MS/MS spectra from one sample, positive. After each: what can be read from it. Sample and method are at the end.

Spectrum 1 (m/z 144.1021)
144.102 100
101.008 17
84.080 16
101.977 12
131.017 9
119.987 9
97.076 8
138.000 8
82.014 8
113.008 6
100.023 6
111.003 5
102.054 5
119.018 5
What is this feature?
Best ion formula, uncertain: C7H14NO2+. Elutes at 37 s.

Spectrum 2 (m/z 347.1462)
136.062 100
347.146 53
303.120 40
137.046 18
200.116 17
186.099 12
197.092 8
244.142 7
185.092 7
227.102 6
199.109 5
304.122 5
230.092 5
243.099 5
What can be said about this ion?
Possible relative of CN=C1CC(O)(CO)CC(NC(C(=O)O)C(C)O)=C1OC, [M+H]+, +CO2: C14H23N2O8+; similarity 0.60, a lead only. Elutes at 46 s.

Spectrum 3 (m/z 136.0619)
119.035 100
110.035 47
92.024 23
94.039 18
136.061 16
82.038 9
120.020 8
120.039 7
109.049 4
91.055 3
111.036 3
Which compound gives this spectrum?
Ion formula C5H6N5+; adduct and structure open. A better scan would help confirm this. Elutes at 47 s.
Assigned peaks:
- 92.024: C4H2N3+ (CH4N2 lost)
- 94.039: C4H4N3+ (CH2N2 lost)
- 119.035: C5H3N4+ (NH3 lost)
- 136.061: precursor

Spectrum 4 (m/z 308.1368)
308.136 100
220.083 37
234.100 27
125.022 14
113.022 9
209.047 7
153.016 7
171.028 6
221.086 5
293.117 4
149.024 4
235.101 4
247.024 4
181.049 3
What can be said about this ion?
Not annotated. Elutes at 65 s.

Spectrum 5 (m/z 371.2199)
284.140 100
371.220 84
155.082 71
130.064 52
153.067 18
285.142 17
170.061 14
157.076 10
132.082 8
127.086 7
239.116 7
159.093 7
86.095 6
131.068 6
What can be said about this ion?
Best ion formula, uncertain: C19H27N6O2+. Elutes at 205 s.
Assigned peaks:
- 86.095: C5H12N+
- 127.086: C6H11N2O+
- 130.064: C9H8N+
- 132.082: C9H10N+
- 153.067: C7H9N2O2+
- 155.082: C7H11N2O2+
- 157.076: C10H9N2+
- 170.061: C11H8NO+
- 284.140: C16H18N3O2+ (C3H9N3 lost)
- 371.220: precursor

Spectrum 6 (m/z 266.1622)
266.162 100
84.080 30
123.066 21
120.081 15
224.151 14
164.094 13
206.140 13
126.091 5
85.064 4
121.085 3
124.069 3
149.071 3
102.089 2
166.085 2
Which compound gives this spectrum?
Neutral losses: C2H2O to 224.151, C2H4O2 to 206.140. Low-mass fragments fit 120.081 C8H10N+, 84.080 C5H10N+. Commonly read as 120.081 (phenylalanine immonium), 84.080 (lysine or pipecolate immonium), though other structures fit. Elutes at 209 s.

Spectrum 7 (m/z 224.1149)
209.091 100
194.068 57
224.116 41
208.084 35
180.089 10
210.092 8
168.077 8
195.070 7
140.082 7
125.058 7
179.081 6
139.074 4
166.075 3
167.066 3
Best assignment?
Best ion formula, uncertain: C9H14N5O2+. Likely class: Imidazopyrimidines. Elutes at 215 s.
Assigned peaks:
- 140.082: C6H10N3O+ (C3H4N2O lost)
- 168.077: C7H10N3O2+ (C2H4N2 lost)
- 194.068: C7H8N5O2+ (C2H6 lost)
- 208.084: C8H10N5O2+ (CH4 lost)
- 224.116: precursor

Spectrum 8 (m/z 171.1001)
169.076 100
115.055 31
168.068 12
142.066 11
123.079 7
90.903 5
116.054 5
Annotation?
Not annotated. Elutes at 221 s.

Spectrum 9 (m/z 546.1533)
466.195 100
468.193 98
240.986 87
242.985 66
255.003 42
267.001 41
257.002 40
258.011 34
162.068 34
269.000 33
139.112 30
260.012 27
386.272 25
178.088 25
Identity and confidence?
Neutral losses: SO3 to 466.195. Elutes at 315 s.

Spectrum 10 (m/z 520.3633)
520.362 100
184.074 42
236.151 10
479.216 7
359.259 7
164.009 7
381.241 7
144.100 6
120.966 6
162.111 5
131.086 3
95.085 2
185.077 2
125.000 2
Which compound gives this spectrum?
Low-mass fragments fit 131.086 C10H11+. Elutes at 362 s.

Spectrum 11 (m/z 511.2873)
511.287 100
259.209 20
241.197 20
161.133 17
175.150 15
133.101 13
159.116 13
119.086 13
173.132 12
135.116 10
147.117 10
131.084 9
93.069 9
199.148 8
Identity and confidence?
Low-mass fragments fit 173.132 C13H17+, 161.133 C12H17+, 159.116 C12H15+, 147.117 C11H15+, 135.116 C10H15+, 133.101 C10H13+, 119.086 C9H11+. Elutes at 373 s.

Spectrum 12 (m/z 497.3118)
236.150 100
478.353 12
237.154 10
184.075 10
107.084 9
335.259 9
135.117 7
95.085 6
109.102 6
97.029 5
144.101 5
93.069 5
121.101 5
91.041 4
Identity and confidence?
Low-mass fragments fit 135.117 C10H15+, 109.102 C8H13+, 95.085 C7H11+. Elutes at 384 s.

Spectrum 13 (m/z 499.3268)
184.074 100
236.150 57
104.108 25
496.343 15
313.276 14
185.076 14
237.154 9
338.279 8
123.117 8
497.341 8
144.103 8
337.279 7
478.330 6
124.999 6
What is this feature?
Low-mass fragments fit 144.103 C7H14NO2+, 123.117 C9H15+. Elutes at 402 s.

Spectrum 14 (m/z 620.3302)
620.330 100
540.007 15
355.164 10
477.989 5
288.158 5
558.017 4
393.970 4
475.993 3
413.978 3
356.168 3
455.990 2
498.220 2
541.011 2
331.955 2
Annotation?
Best ion formula, uncertain: C33H47N3NaO7+. Elutes at 423 s.

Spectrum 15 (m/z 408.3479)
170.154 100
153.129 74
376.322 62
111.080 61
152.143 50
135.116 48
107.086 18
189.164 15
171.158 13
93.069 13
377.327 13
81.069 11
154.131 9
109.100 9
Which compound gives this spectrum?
Ion C25H46NO3+, likely [M+H]+ of C25H45NO3; structure open. Elutes at 461 s.
Assigned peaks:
- 81.069: C6H9+
- 93.069: C7H9+
- 107.086: C8H11+
- 109.100: C8H13+
- 111.080: C7H11O+
- 135.116: C10H15+
- 152.143: C10H18N+
- 170.154: C10H20NO+
- 189.164: C14H21+
- 376.322: C24H42NO2+ (CH4O lost)

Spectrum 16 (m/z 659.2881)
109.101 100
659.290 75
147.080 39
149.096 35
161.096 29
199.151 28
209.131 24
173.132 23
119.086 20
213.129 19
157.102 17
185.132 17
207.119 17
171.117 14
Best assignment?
Low-mass fragments fit 171.117 C13H15+, 119.086 C9H11+, 109.101 C8H13+. Elutes at 512 s.

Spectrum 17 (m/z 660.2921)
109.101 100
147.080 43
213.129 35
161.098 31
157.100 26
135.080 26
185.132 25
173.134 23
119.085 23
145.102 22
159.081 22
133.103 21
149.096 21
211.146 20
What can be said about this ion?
Low-mass fragments fit 145.102 C11H13+, 119.085 C9H11+, 109.101 C8H13+. Elutes at 512 s.

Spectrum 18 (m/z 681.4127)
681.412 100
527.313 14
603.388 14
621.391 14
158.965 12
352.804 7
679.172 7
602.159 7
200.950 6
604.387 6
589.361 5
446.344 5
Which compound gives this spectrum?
Best ion formula, uncertain: C42H58NaO6+. Elutes at 545 s.

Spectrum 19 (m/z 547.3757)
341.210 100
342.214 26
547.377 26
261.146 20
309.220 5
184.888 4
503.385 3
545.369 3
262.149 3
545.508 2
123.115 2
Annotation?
Candidate ion formulas, none certain: C29H56O7P+, score 0.38; C31H51N2O6+, score 0.13; C27H57NaO7P+, score 0.11. Elutes at 565 s.

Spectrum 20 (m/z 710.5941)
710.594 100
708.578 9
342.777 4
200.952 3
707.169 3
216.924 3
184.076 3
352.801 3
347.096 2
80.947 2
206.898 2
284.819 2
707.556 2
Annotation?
Best ion formula, uncertain: C42H80NO7+. Elutes at 609 s.

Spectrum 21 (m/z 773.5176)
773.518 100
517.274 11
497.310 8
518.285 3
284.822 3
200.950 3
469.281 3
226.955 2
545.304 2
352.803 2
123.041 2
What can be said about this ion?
Best ion formula, uncertain: C43H74NaO10+. Elutes at 614 s.
Assigned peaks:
- 123.041: C5H8NaO2+
- 469.281: C25H41O8+
- 517.274: C27H42NaO8+
- 545.304: C29H46NaO8+
- 773.518: precursor

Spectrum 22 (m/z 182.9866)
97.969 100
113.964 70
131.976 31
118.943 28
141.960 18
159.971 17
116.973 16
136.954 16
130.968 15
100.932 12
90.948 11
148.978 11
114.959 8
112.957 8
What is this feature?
Likely inorganic or metal-containing ion. Elutes at 842 s.

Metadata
Sample origin: Kyphosus vaigiensis
Acquired on: maXis
Preparation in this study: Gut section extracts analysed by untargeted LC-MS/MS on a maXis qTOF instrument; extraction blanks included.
Setting: wild-caught
Treatment: wild diet
Material: stomach
Study: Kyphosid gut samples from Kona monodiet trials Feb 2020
Tags: fish, seaweed, digestion, metabolomics
MassIVE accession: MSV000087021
